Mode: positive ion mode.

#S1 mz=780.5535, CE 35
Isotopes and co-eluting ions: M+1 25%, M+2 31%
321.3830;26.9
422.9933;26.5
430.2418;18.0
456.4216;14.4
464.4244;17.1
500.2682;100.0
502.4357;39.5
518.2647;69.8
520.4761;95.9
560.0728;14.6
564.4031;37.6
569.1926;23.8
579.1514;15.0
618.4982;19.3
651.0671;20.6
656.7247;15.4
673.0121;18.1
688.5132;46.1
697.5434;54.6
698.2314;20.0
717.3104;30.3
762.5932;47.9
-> Best ion formula, uncertain: C42H80NNaO8P+. This ion alone may not settle the call. Some main peaks are unassigned, so the spectrum may be mixed. Elutes at 1873 s.

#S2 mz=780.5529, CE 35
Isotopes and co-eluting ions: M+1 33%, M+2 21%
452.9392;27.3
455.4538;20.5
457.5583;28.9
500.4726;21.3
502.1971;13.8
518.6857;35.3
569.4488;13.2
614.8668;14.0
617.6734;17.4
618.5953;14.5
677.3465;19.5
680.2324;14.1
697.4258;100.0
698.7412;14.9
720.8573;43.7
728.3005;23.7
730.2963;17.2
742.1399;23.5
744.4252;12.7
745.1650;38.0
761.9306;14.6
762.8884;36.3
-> Best ion formula, uncertain: C42H80NNaO8P+. This ion alone may not settle the call. Some main peaks are unassigned, so the spectrum may be mixed. Elutes at 1876 s.

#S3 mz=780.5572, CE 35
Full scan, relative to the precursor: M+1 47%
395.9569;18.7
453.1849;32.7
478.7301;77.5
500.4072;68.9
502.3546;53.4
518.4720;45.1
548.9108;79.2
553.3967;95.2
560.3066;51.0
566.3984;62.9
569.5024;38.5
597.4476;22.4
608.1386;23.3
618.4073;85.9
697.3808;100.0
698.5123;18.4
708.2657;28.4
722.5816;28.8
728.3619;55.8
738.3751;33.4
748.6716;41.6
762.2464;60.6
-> Best ion formula, uncertain: C42H80NNaO8P+. This ion alone may not settle the call. Some main peaks are unassigned, so the spectrum may be mixed. Elutes at 1878 s.

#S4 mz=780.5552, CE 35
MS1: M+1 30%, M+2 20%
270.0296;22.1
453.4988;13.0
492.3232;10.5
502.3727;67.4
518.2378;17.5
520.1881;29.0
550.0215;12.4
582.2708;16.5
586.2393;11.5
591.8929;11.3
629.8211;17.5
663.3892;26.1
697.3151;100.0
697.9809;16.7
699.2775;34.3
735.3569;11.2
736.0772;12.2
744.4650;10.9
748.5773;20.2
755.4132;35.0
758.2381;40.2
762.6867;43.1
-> Best ion formula, uncertain: C42H80NNaO8P+. This ion alone may not settle the call. Some main peaks are unassigned, so the spectrum may be mixed. Elutes at 1884 s.

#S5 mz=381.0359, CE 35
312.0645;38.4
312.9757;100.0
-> Reads as inorganic or metal-containing ion. This scan alone may not settle the call. Estimated probability 0.78. Elutes at 1899 s.

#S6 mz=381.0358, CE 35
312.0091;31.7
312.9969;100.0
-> Reads as inorganic or metal-containing ion. This scan alone may not settle the call. Estimated probability 0.78. Elutes at 1908 s.

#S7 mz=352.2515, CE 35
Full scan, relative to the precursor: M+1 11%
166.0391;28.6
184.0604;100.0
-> Best ion formula, uncertain: C17H38NO4S+. Elutes at 1923 s.

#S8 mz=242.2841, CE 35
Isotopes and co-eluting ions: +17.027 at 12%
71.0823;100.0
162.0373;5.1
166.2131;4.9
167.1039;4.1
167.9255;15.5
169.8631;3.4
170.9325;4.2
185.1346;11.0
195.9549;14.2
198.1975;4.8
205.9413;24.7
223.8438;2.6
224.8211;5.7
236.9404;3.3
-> Best ion formula, uncertain: C16H36N+. Some main peaks are unassigned, so the spectrum may be mixed. Elutes at 1944 s.

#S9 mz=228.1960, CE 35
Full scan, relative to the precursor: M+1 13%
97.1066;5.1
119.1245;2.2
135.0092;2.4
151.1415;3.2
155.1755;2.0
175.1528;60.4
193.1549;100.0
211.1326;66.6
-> Ion formula C13H26NO2+; adduct and structure open. This scan alone may not settle the call. Some main peaks are unassigned, so the spectrum may be mixed. Elutes at 1979 s.

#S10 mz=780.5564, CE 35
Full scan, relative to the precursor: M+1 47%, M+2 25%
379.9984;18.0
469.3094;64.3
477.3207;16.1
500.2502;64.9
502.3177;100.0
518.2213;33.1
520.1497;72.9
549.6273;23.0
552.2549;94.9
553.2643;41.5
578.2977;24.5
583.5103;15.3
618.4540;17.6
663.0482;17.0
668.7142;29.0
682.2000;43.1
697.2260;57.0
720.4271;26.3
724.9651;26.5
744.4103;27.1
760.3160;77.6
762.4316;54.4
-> Best ion formula, uncertain: C42H80NNaO8P+. This ion alone may not settle the call. Some main peaks are unassigned, so the spectrum may be mixed. Elutes at 1980 s.

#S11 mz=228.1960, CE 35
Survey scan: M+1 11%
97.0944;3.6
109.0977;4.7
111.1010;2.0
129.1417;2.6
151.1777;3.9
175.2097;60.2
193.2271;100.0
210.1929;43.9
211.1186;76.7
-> Ion formula C13H26NO2+; adduct and structure open. This scan alone may not settle the call. Some main peaks are unassigned, so the spectrum may be mixed. Elutes at 1981 s.

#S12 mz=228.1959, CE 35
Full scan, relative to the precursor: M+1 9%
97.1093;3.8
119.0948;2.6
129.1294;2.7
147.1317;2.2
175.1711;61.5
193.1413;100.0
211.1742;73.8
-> Best ion formula, uncertain: C13H26NO2+. This scan alone may not settle the call. Some main peaks are unassigned, so the spectrum may be mixed. Elutes at 1983 s.

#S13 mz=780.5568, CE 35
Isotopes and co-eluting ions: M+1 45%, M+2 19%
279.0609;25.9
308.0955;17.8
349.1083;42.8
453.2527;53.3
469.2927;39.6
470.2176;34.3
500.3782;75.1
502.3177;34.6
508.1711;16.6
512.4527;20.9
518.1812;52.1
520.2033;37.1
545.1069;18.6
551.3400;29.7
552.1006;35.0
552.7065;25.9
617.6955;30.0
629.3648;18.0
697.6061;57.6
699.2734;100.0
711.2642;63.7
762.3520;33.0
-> Best ion formula, uncertain: C42H80NNaO8P+. This ion alone may not settle the call. Some main peaks are unassigned, so the spectrum may be mixed. Elutes at 1984 s.

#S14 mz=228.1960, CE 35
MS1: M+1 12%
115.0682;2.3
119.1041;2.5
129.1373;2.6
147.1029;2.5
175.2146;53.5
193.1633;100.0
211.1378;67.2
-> Ion formula C13H26NO2+; adduct and structure open. This scan alone may not settle the call. Some main peaks are unassigned, so the spectrum may be mixed. Elutes at 1985 s.

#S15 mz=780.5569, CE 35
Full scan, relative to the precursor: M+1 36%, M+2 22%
453.5436;18.7
458.4038;49.8
464.7010;20.7
469.2293;93.8 <C22H39NaO7P+>
470.3328;79.5 <C24H50NNaO4P+>
471.2837;21.7
481.2913;38.1
500.4680;90.9 <C30H62NO4+>
502.5154;95.7
520.5981;64.4
551.4033;57.4 <C29H60O7P+>
552.3311;100.0
553.2376;26.0
567.7361;17.3
582.6068;23.2
617.2037;49.4
618.3196;59.8
681.4213;25.6
682.4730;39.7 <C36H70NNaO7P+ loss of C6H10O>
697.2668;32.4
717.4001;17.5
762.3189;93.9
-> Best ion formula, uncertain: C42H80NNaO8P+. This ion alone may not settle the call. Estimated probability 0.69. Elutes at 1986 s.

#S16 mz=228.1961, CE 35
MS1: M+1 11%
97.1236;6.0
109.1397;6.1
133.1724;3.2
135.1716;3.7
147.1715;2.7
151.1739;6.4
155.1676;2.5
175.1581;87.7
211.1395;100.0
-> Best ion formula, uncertain: C13H26NO2+. This scan alone may not settle the call. Some main peaks are unassigned, so the spectrum may be mixed. Elutes at 1987 s.

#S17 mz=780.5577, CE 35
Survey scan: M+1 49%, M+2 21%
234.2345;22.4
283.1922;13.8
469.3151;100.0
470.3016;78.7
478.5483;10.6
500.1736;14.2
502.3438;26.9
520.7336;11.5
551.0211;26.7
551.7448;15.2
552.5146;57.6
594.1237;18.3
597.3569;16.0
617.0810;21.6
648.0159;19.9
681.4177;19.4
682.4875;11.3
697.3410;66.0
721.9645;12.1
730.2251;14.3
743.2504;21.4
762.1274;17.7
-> Best ion formula, uncertain: C42H80NNaO8P+. This ion alone may not settle the call. Elutes at 1988 s.

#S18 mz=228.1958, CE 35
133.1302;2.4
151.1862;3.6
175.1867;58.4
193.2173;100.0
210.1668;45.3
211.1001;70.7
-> Best ion formula, uncertain: C13H26NO2+. Some main peaks are unassigned, so the spectrum may be mixed. Elutes at 1989 s.

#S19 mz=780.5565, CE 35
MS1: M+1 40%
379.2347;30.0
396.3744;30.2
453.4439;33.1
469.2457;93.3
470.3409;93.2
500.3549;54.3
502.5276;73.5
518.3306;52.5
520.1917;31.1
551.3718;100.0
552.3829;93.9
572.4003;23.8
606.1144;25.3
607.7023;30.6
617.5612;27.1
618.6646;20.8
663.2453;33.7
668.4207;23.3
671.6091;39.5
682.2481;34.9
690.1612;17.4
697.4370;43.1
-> Best ion formula, uncertain: C42H80NNaO8P+. This ion alone may not settle the call. Elutes at 1989 s.

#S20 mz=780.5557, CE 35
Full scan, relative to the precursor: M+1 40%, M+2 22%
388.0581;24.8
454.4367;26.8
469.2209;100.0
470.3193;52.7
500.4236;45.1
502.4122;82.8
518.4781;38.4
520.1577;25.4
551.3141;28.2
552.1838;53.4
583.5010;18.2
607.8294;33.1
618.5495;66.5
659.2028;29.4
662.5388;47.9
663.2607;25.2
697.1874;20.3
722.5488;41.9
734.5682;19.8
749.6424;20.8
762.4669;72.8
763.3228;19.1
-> Best ion formula, uncertain: C42H80NNaO8P+. This ion alone may not settle the call. Elutes at 1991 s.

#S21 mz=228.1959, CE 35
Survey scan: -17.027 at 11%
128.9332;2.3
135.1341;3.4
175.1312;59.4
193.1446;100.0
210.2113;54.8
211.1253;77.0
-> Best ion formula, uncertain: C13H26NO2+. Some main peaks are unassigned, so the spectrum may be mixed. Elutes at 1992 s.

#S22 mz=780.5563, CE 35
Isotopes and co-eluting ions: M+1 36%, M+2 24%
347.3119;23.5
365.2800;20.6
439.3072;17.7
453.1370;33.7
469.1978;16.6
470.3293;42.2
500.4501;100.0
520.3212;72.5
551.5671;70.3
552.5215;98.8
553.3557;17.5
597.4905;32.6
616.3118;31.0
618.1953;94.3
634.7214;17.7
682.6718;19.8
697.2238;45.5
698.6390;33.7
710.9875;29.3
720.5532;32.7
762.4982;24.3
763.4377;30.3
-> Best ion formula, uncertain: C42H80NNaO8P+. This ion alone may not settle the call. Elutes at 1995 s.

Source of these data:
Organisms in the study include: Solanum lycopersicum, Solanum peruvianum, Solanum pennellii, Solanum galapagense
Mass spectrometer: LTQ-FT (Thermo Fisher Scientific)
Sample: organism: Solanum pennellii; tissue: fruit; cultivar: LA0716
Data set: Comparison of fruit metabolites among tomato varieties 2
